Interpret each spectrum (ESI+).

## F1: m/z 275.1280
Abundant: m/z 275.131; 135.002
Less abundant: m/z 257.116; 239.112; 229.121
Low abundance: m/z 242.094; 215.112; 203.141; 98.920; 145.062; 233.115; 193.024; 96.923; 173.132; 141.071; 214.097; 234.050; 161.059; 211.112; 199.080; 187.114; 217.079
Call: Mass differences fit H2O to 257.116. Small ions: 173.132 C13H17+. No confident formula. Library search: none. Observed at 22 s.

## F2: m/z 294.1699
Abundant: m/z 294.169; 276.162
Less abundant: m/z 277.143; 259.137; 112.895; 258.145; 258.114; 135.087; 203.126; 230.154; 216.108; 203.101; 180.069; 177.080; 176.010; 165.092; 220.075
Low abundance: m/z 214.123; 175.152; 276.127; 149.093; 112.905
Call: Composition C16H24NO4+; not identified further. Observed at 23 s.

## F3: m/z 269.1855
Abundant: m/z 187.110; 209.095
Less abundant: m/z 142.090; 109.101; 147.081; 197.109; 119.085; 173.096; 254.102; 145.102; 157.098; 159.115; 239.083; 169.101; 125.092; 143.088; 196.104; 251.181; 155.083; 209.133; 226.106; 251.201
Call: Small ions: 119.085 C9H11+, 109.101 C8H13+. No confident formula. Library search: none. Observed at 29 s.

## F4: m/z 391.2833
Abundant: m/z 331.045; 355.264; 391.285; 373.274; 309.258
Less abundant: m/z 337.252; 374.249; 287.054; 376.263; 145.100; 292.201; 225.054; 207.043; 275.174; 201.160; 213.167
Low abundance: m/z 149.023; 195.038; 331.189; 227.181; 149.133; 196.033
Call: Tentative composition C24H39O4+. (p = 0.53). Observed at 32 s.
Annotated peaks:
391.285: C24H39O4+ precursor
376.263: C23H36O4+•
373.274: C24H37O3+
355.264: C24H35O2+
337.252: C24H33O+
309.258: C23H33+
149.133: C11H17+
149.023: C8H5O3+

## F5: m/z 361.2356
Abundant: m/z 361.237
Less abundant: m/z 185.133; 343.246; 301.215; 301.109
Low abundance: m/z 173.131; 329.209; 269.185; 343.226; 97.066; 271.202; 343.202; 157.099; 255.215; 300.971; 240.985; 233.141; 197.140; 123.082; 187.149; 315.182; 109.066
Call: Tentative composition C20H34NaO4+. (p = 0.80). Observed at 35 s.
Annotated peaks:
361.237: C20H34NaO4+ precursor
343.226: C20H32NaO3+
329.209: C19H30NaO3+
301.215: C18H30NaO2+
271.202: C17H28NaO+
187.149: C14H19+
185.133: C14H17+
97.066: C6H9O+

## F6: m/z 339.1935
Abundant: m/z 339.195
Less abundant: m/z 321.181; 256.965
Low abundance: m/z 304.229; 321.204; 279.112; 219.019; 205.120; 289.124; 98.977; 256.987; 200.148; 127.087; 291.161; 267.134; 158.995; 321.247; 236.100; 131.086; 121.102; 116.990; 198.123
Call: Tentative composition C20H28NaO3+. Another ion of the same compound would help confirm this. Observed at 45 s.

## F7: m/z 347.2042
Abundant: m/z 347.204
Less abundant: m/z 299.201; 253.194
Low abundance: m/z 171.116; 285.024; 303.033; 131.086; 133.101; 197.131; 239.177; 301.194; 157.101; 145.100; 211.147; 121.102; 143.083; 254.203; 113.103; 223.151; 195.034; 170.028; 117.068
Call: Mass differences fit CH4S to 299.201. Small ions: 171.116 C13H15+, 157.101 C12H13+, 133.101 C10H13+, 131.086 C10H11+. No confident formula. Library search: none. Observed at 47 s.

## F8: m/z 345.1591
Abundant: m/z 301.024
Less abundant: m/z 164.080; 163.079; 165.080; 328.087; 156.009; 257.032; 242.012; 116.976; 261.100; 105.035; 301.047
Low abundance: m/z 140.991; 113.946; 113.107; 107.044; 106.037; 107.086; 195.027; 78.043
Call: Small ions: 113.107 C6H13N2+, 107.086 C8H11+. No confident formula. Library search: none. Observed at 57 s.

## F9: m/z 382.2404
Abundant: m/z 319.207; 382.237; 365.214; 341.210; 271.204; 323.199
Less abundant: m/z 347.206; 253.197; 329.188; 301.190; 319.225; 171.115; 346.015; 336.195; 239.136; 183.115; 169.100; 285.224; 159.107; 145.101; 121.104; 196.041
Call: Mass differences fit NH3 to 365.214, C5H7NO3 to 253.197. Small ions: 145.101 C11H13+. No confident formula. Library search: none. Observed at 58 s.

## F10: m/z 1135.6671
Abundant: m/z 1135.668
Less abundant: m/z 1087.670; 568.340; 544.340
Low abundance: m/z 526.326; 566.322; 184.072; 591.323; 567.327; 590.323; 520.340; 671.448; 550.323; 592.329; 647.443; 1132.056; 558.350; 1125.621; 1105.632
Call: Tentative composition C60H101N2O14P2+. Another ion of the same compound would help confirm this. Observed at 76 s.

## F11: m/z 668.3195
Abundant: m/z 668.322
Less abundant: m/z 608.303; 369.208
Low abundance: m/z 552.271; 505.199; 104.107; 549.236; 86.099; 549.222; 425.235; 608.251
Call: Small ions: 104.107 C5H14NO+. Formula candidates: C30H51N3NaO10S+ 0.08. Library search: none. Observed at 96 s.

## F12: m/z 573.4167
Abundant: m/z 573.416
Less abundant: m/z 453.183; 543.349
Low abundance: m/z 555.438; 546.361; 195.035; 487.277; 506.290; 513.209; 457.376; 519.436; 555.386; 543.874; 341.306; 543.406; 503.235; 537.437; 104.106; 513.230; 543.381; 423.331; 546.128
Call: Mass differences fit CH2O to 543.406. Small ions: 104.106 C5H14NO+. No confident formula. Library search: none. Observed at 135 s.

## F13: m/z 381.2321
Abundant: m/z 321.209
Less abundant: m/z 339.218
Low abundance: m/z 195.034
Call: Formula candidates: C24H30FN2O+ 0.11. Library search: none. Observed at 152 s.

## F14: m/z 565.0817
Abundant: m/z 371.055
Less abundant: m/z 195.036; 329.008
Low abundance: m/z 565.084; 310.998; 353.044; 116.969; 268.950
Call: Formula candidates: C16H27N2O16P2+ 0.13. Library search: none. Observed at 155 s.

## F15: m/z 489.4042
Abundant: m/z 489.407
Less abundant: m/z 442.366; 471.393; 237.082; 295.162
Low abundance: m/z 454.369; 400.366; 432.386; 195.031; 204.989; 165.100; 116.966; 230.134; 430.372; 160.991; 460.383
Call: Tentative composition C30H53N2O3+. A better scan would help confirm this. Observed at 218 s.

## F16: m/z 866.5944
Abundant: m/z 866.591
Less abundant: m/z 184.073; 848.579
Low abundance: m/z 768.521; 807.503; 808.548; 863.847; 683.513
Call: Probably PC 40:6;O2, C48H84NO10P, as [M+H]+. (p = 0.81). Observed at 274 s.
Annotated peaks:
866.591: C48H85NO10P+ precursor
848.579: C48H83NO9P+
808.548: C45H79NO9P+
768.521: C42H75NO9P+
184.073: C5H15NO4P+

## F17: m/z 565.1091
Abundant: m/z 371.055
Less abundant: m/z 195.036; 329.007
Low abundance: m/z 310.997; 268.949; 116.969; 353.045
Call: Formula candidates: C25H26O13P+ 0.18. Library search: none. Observed at 312 s.

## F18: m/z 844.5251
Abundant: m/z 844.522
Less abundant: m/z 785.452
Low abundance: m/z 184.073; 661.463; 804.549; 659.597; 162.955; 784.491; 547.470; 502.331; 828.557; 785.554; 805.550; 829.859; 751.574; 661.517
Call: Probably PC 38:6, C46H80NO8P, as [M+K]+. Another ion of the same compound would help confirm this. (p = 0.77). Observed at 359 s.
Annotated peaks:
844.522: C46H80KNO8P+ precursor
785.452: C43H71KO8P+
659.597: C43H79O4+
547.470: C35H63O4+
162.955: C2H5KO4P+

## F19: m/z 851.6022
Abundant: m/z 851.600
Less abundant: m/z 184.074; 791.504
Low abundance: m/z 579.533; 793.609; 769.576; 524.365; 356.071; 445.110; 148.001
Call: Tentatively the lipid PC 40:6;O (C48H84NO9P, [M+H]+). What was isolated is the M+1 isotope of that ion. (p = 0.61). Observed at 382 s.

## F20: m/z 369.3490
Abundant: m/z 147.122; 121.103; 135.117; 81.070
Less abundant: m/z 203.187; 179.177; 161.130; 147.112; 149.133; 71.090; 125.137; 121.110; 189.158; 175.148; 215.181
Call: Small ions: 149.133 C11H17+, 135.117 C10H15+, 81.070 C6H9+. No confident formula. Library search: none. Observed at 388 s.

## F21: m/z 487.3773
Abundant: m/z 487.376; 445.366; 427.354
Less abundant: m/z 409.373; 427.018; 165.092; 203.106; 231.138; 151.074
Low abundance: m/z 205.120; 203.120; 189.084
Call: Composition C31H51O4+; not identified further. A better scan would help confirm this. (p = 0.92). Observed at 400 s.
Annotated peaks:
487.376: C31H51O4+ precursor
445.366: C29H49O3+
231.138: C15H19O2+
203.106: C13H15O2+
165.092: C10H13O2+
151.074: C9H11O2+

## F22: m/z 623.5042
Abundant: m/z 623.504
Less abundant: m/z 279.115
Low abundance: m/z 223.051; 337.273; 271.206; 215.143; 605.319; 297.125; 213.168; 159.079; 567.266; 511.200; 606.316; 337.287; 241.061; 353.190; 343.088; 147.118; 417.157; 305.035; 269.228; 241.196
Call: Tentative composition C41H67O4+. Another ion of the same compound would help confirm this. Observed at 436 s.

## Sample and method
Source given for the study: Homo sapiens/Rattus norvegicus
Sample: method: QTOF positive mode
Title: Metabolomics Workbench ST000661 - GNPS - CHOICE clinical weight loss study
